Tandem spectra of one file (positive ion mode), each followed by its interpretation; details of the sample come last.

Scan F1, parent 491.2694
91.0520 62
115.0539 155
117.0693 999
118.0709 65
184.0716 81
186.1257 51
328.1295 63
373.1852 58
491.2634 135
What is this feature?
Fragments with one fitting formula: 117.0693 C9H9+, 115.0539 C9H7+. No confident formula. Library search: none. Retention 6.5 min.

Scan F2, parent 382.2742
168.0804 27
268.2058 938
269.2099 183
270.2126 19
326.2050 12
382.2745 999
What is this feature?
Tentative formulas, best first: C25H36NO2+ 0.56. If right, neutral C25H35NO2, [M+H]+. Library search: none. Retention 6.6 min.

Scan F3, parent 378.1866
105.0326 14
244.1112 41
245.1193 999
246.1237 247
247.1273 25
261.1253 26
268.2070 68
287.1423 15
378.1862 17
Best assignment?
Tentative formulas, best first: C17H33NO4PS+ 0.26. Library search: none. Retention 6.6 min.

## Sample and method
Source given for the study: food fermentation metagenome
Acquired on: maXis
Preparation in this study: Standard ethanol extraction of foods; C18 reversed-phase UHPLC on Bruker maXis Impact QTOF, positive polarity data-dependent MS/MS.
Material: plant
Food item: market spice
Method: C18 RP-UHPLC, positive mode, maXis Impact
Extract: ethanol
Dataset: GFOP - Food - Plate6 chocolate tea egg
